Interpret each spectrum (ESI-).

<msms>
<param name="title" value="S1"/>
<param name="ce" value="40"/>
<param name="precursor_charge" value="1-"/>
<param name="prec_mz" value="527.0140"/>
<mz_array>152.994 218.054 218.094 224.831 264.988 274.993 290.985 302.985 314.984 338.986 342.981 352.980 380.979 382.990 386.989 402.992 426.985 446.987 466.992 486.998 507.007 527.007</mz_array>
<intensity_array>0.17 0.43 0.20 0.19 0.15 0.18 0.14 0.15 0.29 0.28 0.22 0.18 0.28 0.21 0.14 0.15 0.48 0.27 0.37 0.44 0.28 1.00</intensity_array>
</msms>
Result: Mass differences fit HF to 507.007, C2H4O2 to 466.992. The spectrum may be mixed. Observed at 408 s.

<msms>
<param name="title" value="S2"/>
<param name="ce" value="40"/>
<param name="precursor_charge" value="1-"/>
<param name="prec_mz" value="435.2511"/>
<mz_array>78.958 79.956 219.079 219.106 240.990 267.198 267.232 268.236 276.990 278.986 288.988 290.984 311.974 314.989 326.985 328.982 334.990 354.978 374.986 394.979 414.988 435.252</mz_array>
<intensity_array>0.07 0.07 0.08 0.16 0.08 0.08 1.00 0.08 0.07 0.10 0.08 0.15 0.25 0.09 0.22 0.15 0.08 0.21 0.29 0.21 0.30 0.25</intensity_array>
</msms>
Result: Ion C21H40O7P-, likely [M-H]- of C21H41O7P; structure open. Much of the strong signal is not assigned to this ion. The spectrum may be mixed. Observed at 409 s.

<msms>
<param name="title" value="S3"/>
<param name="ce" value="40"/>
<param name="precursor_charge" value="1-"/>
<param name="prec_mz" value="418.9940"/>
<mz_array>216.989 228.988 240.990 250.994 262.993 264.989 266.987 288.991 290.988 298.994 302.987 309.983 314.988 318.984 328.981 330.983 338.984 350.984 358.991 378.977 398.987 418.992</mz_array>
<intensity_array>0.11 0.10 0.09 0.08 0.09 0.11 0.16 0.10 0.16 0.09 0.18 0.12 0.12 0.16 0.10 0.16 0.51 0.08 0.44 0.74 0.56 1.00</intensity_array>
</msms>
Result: Reads as metal adduct ion. The spectrum may be mixed. Observed at 409 s.

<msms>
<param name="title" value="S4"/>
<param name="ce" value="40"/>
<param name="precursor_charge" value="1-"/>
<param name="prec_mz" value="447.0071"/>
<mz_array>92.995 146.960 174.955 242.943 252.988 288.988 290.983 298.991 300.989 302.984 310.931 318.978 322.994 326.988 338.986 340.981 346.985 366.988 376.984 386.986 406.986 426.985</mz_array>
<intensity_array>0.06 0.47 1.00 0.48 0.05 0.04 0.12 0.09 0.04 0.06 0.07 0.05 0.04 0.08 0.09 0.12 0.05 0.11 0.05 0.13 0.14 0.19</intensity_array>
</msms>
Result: Reads as inorganic or metal-containing ion. A better scan would help confirm this. The spectrum may be mixed. Observed at 409 s.

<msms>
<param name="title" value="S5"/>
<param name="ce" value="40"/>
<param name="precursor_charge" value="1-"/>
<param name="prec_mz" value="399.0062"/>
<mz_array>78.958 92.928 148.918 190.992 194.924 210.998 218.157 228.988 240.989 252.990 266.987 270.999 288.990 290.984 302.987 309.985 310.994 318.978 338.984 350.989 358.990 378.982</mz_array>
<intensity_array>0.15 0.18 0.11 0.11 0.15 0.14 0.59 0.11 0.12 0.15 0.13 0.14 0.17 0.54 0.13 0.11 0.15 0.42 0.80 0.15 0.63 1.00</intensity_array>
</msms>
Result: Mass differences fit C2H4O2 to 338.984. Tentative formulas, best first: C11H16N2O8PS2- (85% of fragment height). The spectrum may be mixed. Observed at 409 s.

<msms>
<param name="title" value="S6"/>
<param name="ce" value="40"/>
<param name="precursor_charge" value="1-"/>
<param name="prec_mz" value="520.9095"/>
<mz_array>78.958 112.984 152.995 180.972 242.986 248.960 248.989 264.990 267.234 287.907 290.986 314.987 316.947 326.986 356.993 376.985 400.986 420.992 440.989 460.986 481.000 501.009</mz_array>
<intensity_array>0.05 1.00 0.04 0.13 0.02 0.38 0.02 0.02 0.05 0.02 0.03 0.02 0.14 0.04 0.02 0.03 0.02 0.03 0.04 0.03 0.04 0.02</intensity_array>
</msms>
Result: Reads as inorganic or metal-containing ion. Observed at 410 s.

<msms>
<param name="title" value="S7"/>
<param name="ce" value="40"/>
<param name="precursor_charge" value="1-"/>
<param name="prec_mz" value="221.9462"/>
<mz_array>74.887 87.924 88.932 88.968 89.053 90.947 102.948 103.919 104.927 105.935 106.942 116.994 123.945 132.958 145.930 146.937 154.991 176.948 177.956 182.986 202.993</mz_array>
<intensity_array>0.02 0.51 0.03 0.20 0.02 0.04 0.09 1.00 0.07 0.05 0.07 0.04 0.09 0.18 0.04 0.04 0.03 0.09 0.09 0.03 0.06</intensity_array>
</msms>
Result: Reads as inorganic or metal-containing ion. Observed at 410 s.

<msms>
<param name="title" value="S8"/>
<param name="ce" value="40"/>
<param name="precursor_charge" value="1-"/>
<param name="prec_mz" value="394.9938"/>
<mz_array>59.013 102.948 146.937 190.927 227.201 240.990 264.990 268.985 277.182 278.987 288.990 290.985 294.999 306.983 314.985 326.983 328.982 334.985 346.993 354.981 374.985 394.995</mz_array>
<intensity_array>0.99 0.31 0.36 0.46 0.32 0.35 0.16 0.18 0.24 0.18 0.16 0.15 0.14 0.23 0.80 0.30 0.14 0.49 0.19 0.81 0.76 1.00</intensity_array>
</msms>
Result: Mass differences fit HF to 374.985. The spectrum may be mixed. Observed at 410 s.

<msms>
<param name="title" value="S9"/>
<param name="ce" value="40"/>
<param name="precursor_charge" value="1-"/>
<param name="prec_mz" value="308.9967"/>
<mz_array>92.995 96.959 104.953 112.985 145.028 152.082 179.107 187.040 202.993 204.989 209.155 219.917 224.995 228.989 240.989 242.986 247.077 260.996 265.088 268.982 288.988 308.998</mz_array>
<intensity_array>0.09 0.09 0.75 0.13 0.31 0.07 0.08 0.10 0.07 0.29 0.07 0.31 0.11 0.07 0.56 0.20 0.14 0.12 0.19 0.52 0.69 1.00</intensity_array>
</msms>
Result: Mass differences fit HF to 288.988. Tentative composition C12H3F6O3-. A better scan would help confirm this. Much of the strong signal is not assigned to this ion. The spectrum may be mixed. Observed at 411 s.

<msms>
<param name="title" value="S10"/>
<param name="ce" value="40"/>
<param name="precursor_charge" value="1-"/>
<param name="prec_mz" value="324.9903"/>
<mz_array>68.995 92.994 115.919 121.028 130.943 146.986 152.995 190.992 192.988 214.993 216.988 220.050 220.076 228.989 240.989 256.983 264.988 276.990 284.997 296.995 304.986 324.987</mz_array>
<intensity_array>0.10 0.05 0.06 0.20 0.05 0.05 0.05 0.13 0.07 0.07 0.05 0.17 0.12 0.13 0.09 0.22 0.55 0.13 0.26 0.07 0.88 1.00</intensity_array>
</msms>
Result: Reads as metal adduct ion. A better scan would help confirm this. The spectrum may be mixed. Observed at 411 s.

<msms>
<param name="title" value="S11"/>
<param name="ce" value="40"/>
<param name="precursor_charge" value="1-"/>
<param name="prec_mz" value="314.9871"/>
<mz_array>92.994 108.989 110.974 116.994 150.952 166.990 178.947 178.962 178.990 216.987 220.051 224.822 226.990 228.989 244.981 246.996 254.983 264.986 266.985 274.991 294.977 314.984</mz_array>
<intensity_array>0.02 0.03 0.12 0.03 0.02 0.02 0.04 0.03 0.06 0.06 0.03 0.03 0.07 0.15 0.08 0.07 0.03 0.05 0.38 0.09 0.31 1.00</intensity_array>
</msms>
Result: Mass differences fit CH4S to 266.985. Tentative composition C14H7ClF3OS-. Observed at 411 s.

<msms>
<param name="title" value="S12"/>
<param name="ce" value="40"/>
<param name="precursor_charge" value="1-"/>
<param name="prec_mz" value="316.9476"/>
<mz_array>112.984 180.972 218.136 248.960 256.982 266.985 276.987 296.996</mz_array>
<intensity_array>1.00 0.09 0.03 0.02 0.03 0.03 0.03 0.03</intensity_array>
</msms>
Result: Reads as inorganic or metal-containing ion. Observed at 411 s.

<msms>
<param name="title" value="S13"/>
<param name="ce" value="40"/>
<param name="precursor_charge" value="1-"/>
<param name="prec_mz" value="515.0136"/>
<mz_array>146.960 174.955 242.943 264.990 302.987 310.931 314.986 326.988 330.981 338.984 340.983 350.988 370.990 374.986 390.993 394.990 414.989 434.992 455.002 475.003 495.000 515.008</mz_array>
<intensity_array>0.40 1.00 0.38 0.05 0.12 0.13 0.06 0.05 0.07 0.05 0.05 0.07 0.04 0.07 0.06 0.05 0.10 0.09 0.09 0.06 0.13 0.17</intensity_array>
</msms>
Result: Reads as inorganic or metal-containing ion. A better scan would help confirm this. The spectrum may be mixed. Observed at 411 s.

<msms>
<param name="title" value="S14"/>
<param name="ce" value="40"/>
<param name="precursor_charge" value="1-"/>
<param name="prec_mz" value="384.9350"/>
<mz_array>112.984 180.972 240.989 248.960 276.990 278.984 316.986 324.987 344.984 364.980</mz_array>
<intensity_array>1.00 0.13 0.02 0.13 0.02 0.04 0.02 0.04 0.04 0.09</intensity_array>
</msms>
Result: Likely salt cluster ion: C6O6F9Na2-. Observed at 412 s.

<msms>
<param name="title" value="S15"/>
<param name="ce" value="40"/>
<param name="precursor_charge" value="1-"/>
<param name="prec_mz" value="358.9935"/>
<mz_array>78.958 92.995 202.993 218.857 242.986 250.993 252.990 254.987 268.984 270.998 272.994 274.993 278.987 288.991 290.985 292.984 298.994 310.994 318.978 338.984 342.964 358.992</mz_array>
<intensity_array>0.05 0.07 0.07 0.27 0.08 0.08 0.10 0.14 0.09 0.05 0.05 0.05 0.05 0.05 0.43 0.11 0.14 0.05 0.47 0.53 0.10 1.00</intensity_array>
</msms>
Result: Mass differences fit HF to 338.984, C3H2O3 to 272.994. Observed at 412 s.

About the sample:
Species: Edwardsiella tarda
Acquired on: Agilent 6470A
Sample metadata: medium: M9 minimal medium; material: Bacterial cells; time: 5 h; treatment: exogenous L-arginine; strain: ATCC 15947; sample source: Wild-type
Study: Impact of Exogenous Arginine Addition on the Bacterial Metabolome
